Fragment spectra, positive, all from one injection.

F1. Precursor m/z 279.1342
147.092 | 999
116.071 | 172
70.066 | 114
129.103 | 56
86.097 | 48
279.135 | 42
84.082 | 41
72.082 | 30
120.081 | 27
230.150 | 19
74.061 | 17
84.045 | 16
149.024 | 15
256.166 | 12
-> [M+H]+ of C14H18N2O4, probably alpha-ribazole, Cc1cc2ncn(C3OC(CO)C(O)C3O)c2cc1C. Class: Nucleoside and nucleotide analogues. RT 5.3 min.
Peak formulas, by exact mass: 279.135: C14H19N2O4+ (precursor) | 147.092: C9H11N2+ loss of C5H8O4 | 129.103: C6H13N2O+ loss of C8H6O3 | 116.071: C5H10NO2+ loss of C9H9NO2 | 86.097: C5H12N+ loss of C9H7NO4 | 84.082: C5H10N+ loss of C9H9NO4 | 70.066: C4H8N+
Structure candidates for C14H18N2O4 [M+H]+, most likely first: alpha-ribazole, Cc1cc2ncn(C3OC(CO)C(O)C3O)c2cc1C: 0.79 | something else: 0.21

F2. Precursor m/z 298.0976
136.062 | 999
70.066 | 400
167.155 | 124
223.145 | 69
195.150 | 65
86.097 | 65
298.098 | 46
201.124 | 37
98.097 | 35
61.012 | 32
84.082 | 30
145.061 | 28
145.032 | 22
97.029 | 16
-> [M+H]+ of C11H15N5O3S, probably 5'-methylthioadenosine, CSCC1OC(n2cnc3c(N)ncnc32)C(O)C1O. Class: 5'-deoxyribonucleosides. RT 5.6 min.
Peak formulas, by exact mass: 298.098: C11H16N5O3S+ (precursor) | 136.062: C5H6N5+ protonated adenine | 86.097: C5H12N+ | 70.066: C4H8N+
Structure candidates for C11H15N5O3S [M+H]+, most likely first: 5'-methylthioadenosine, CSCC1OC(n2cnc3c(N)ncnc32)C(O)C1O: 0.83 | something else: 0.17

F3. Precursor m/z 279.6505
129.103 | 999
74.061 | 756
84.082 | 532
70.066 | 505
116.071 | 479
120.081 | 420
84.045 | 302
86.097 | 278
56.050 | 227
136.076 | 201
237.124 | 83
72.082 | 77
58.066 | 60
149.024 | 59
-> No confident formula. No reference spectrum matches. RT 5.7 min.

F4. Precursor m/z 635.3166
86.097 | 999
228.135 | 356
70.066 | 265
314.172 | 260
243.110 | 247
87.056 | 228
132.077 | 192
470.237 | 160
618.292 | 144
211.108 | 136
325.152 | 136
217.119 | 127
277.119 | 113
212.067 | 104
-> Fragments with one fitting formula: 87.056 C3H7N2O+, 86.097 C5H12N+. Commonly read as 86.097 (leucine or isoleucine immonium), though other structures fit. Tentative formulas, best first: C28H43N8O9+ (94% of fragment height). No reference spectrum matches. RT 5.8 min.

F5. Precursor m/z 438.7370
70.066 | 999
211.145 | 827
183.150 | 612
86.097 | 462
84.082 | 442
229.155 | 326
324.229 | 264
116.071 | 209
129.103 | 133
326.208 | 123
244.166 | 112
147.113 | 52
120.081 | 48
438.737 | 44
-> Fragments with one fitting formula: 147.113 C6H15N2O2+, 129.103 C6H13N2O+, 116.071 C5H10NO2+, 86.097 C5H12N+, 84.082 C5H10N+. Commonly read as 86.097 (leucine or isoleucine immonium), 84.082 (lysine or pipecolate immonium), though other structures fit. No confident formula. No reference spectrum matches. RT 6.0 min.

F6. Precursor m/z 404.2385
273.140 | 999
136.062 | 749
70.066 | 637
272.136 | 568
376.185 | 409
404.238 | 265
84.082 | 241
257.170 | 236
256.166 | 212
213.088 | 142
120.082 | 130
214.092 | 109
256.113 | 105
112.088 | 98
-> Fragments with one fitting formula: 136.062 C5H6N5+, 120.082 C8H10N+, 112.088 C5H10N3+, 84.082 C5H10N+. Commonly read as 136.062 (protonated adenine), 84.082 (lysine or pipecolate immonium), though other structures fit. No confident formula. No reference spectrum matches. RT 6.2 min.

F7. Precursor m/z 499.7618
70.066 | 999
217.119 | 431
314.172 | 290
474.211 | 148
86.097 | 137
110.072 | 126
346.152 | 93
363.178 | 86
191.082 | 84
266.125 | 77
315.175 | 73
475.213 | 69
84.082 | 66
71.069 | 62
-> Fragments with one fitting formula: 110.072 C5H8N3+, 86.097 C5H12N+, 84.082 C5H10N+. No confident formula. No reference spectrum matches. RT 6.7 min.

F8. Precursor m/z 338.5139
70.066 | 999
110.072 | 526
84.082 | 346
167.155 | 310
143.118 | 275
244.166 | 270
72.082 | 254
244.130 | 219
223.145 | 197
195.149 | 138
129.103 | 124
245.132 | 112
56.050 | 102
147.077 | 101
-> Fragments with one fitting formula: 129.103 C6H13N2O+, 110.072 C5H8N3+, 84.082 C5H10N+. Commonly read as 110.072 (histidine immonium), 84.082 (lysine or pipecolate immonium), though other structures fit. No confident formula. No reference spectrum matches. RT 6.8 min.

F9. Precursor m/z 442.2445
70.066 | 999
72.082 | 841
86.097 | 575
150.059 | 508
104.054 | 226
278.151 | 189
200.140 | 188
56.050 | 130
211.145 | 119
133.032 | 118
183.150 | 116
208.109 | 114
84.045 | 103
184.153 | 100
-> Fragments with one fitting formula: 86.097 C5H12N+, 84.045 C4H6NO+. Commonly read as 86.097 (leucine or isoleucine immonium), though other structures fit. No confident formula. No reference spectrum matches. RT 7.8 min.

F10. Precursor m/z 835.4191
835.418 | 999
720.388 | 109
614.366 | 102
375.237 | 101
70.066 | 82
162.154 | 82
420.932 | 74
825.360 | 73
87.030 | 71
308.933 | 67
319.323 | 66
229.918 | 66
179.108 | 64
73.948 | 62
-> Composition C36H60N8NaO13+; not identified further. This ion alone may not settle the call. RT 7.8 min.

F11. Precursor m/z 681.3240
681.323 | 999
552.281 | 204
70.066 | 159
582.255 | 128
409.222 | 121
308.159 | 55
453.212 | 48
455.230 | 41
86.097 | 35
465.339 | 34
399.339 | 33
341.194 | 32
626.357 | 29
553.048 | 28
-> Ion C32H46N6NaO9+, likely [M+Na]+ of C32H46N6O9; structure open. A better scan would help confirm this. RT 8.0 min.
Peak formulas, by exact mass: 681.323: C32H46N6NaO9+ (precursor) | 582.255: C27H37N5NaO8+ loss of C5H9NO | 552.281: C27H39N5NaO6+ loss of C5H7NO3 | 399.339: C26H43N2O+ | 308.159: C13H23N3NaO4+ | 86.097: C5H12N+ | 70.066: C4H8N+

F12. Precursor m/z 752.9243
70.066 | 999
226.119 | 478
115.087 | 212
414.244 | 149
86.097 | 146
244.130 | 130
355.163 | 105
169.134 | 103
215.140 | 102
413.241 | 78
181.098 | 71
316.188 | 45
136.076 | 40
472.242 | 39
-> Fragments with one fitting formula: 169.134 C9H17N2O+, 115.087 C5H11N2O+, 86.097 C5H12N+. No confident formula. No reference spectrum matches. RT 8.1 min.

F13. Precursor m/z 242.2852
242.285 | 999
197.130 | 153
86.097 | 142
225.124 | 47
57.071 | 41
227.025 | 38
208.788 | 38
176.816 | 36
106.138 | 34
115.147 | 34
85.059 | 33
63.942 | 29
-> Tentative composition C16H36N+. RT 8.2 min.

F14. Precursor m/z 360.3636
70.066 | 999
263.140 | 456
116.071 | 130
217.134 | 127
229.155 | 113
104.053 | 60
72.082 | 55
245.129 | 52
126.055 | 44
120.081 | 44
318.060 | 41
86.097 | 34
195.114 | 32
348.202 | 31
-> Tentative composition C25H46N+. RT 8.2 min.
Peak formulas, by exact mass: 120.081: C8H10N+ | 72.082: C4H10N+ | 70.066: C4H8N+

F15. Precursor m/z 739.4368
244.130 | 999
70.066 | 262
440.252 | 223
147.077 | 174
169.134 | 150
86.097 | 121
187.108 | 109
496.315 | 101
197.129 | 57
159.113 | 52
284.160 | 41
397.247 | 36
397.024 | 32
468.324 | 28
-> Ion C34H59N8O10+, likely [M+H]+ of C34H58N8O10; structure open. RT 8.4 min.
Peak formulas, by exact mass: 496.315: C24H42N5O6+ | 244.130: C10H18N3O4+ | 197.129: C10H17N2O2+ | 187.108: C8H15N2O3+ | 169.134: C9H17N2O+ | 159.113: C7H15N2O2+ | 147.077: C5H11N2O3+ | 86.097: C5H12N+ | 70.066: C4H8N+

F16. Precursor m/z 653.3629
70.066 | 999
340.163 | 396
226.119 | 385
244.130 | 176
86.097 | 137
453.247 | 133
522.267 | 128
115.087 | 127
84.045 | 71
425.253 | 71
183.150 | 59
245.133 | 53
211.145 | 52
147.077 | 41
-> Ion C29H49N8O9+, likely [M+H]+ of C29H48N8O9; structure open. RT 8.4 min.
Peak formulas, by exact mass: 453.247: C20H33N6O6+ | 425.253: C19H33N6O5+ | 340.163: C14H22N5O5+ | 244.130: C10H18N3O4+ | 226.119: C10H16N3O3+ | 211.145: C11H19N2O2+ | 183.150: C10H19N2O+ | 147.077: C5H11N2O3+ | 115.087: C5H11N2O+ | 86.097: C5H12N+ | 84.045: C4H6NO+ | 70.066: C4H8N+

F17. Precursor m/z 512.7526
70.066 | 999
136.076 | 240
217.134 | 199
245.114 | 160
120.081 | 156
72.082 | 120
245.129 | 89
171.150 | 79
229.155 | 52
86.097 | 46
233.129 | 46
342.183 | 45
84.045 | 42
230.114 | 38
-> Fragments with one fitting formula: 171.150 C9H19N2O+, 136.076 C8H10NO+, 120.081 C8H10N+. Commonly read as 136.076 (tyrosine immonium), 120.081 (phenylalanine immonium), though other structures fit. No confident formula. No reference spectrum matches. RT 8.7 min.

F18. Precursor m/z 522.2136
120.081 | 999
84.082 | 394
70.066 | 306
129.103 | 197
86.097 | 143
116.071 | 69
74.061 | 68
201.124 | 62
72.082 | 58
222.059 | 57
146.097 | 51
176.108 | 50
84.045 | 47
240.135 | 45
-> Fragments with one fitting formula: 146.097 C10H12N+, 129.103 C6H13N2O+, 120.081 C8H10N+, 116.071 C5H10NO2+, 86.097 C5H12N+, 84.082 C5H10N+. Commonly read as 120.081 (phenylalanine immonium), 84.082 (lysine or pipecolate immonium), though other structures fit. No confident formula. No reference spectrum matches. RT 8.9 min.

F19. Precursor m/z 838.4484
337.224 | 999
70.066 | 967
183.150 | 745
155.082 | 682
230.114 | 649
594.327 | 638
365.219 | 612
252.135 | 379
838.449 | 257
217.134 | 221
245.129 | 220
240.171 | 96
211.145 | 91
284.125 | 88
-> Tentatively CCC(C)C(NC(=O)C1CCCN1C(=O)CNC(=O)C1CCCN1C(=O)C(Cc1ccccc1)NC(=O)C1CCCN1)C(=O)N1CCCC1C(=O)NC(CC(N)=O)C(=O)O or a related isomer (C41H59N9O10, [M+H]+). RT 9.3 min.
Peak formulas, by exact mass: 838.449: C41H60N9O10+ (precursor) | 594.327: C27H44N7O8+ | 284.125: C12H18N3O5+ | 252.135: C12H18N3O3+ | 245.129: C14H17N2O2+ | 240.171: C12H22N3O2+ | 230.114: C9H16N3O4+ | 217.134: C13H17N2O+ | 211.145: C11H19N2O2+ | 183.150: C10H19N2O+ | 155.082: C7H11N2O2+ | 70.066: C4H8N+
Structure candidates for C41H59N9O10 [M+H]+, most likely first: CCC(C)C(NC(=O)C1CCCN1C(=O)CNC(=O)C1CCCN1C(=O)C(Cc1ccccc1)NC(=O)C1CCCN1)C(=O)N1CCCC1C(=O)NC(CC(N)=O)C(=O)O: 0.42 | CC(C)CC(NC(=O)C1CCCN1C(=O)CNC(=O)C1CCCN1C(=O)C(Cc1ccccc1)NC(=O)C1CCCN1)C(=O)N1CCCC1C(=O)NC(CC(N)=O)C(=O)O (in silico): 0.03 | something else: 0.55

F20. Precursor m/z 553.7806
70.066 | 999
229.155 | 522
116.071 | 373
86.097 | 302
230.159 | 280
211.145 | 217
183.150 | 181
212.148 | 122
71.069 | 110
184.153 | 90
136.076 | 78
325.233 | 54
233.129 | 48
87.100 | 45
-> Fragments with one fitting formula: 136.076 C8H10NO+, 116.071 C5H10NO2+, 86.097 C5H12N+. Commonly read as 86.097 (leucine or isoleucine immonium), though other structures fit. No confident formula. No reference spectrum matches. RT 9.7 min.

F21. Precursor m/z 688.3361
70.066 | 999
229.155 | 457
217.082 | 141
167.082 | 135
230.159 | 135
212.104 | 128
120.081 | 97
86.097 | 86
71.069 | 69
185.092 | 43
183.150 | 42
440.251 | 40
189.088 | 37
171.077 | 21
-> Fragments with one fitting formula: 167.082 C8H11N2O2+, 120.081 C8H10N+, 86.097 C5H12N+. No confident formula. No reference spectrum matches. RT 9.7 min.

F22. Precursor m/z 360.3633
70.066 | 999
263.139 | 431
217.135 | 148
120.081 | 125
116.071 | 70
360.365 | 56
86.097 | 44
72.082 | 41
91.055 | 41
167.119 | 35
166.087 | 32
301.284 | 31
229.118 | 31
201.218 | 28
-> Tentative composition C25H46N+. RT 9.7 min.
Peak formulas, by exact mass: 360.365: C25H46N+ (precursor) | 120.081: C8H10N+ | 91.055: C7H7+ | 86.097: C5H12N+ | 72.082: C4H10N+ | 70.066: C4H8N+

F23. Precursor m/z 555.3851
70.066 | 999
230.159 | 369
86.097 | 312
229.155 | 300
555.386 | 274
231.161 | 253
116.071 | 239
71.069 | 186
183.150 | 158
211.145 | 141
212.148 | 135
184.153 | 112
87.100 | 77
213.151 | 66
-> Fragments with one fitting formula: 116.071 C5H10NO2+, 86.097 C5H12N+. Commonly read as 86.097 (leucine or isoleucine immonium), though other structures fit. No confident formula. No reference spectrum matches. RT 10.1 min.

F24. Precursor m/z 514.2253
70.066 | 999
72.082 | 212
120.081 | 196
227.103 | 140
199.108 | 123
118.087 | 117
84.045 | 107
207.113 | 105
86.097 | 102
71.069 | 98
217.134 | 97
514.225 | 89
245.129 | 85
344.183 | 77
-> Fragments with one fitting formula: 120.081 C8H10N+, 118.087 C5H12NO2+, 86.097 C5H12N+, 84.045 C4H6NO+. Commonly read as 120.081 (phenylalanine immonium), though other structures fit. No confident formula. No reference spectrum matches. RT 10.1 min.

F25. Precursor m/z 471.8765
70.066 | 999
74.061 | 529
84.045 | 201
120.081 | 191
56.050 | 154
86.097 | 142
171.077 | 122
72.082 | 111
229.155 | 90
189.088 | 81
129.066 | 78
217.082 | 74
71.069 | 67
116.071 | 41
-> Fragments with one fitting formula: 171.077 C7H11N2O3+, 129.066 C5H9N2O2+, 120.081 C8H10N+, 86.097 C5H12N+, 84.045 C4H6NO+. Commonly read as 120.081 (phenylalanine immonium), 84.045 (glutamate or glutamine fragment), though other structures fit. No confident formula. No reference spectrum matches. RT 10.4 min.

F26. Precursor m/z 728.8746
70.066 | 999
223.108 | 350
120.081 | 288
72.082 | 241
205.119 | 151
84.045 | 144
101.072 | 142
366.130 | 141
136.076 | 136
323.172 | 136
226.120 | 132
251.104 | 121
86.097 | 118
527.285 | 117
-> Fragments with one fitting formula: 136.076 C8H10NO+, 120.081 C8H10N+, 101.072 C4H9N2O+, 86.097 C5H12N+, 84.045 C4H6NO+. Commonly read as 120.081 (phenylalanine immonium), though other structures fit. No confident formula. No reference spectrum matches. RT 10.5 min.

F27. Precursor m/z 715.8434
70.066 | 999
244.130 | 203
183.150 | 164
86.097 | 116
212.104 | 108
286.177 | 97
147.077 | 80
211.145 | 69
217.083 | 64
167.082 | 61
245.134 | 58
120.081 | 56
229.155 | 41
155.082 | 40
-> Fragments with one fitting formula: 167.082 C8H11N2O2+, 147.077 C5H11N2O3+, 120.081 C8H10N+, 86.097 C5H12N+. No confident formula. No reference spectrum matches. RT 10.6 min.

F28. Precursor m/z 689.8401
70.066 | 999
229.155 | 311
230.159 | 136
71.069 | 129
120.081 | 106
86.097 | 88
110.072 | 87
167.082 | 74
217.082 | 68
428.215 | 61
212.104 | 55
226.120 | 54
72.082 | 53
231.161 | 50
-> Fragments with one fitting formula: 167.082 C8H11N2O2+, 120.081 C8H10N+, 110.072 C5H8N3+, 86.097 C5H12N+, 72.082 C4H10N+. No confident formula. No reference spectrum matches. RT 10.7 min.

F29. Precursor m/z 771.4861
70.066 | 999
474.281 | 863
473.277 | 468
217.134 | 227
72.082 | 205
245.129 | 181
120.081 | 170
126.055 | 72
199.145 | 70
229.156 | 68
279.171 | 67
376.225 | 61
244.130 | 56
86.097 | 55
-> Tentative composition C40H64N7O8+. What was isolated is the M+1 isotope of that ion. RT 10.8 min.

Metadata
Source: Pseudomonas putida
MS platform: Q Exactive
Study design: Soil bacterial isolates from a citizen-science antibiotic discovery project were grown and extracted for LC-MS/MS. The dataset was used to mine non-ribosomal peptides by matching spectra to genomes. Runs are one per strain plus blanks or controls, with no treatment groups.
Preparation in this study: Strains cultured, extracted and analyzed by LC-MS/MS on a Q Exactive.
Run details: strain: PC2
Data set: Tiny Earth JGI strains Batch 1
Accession: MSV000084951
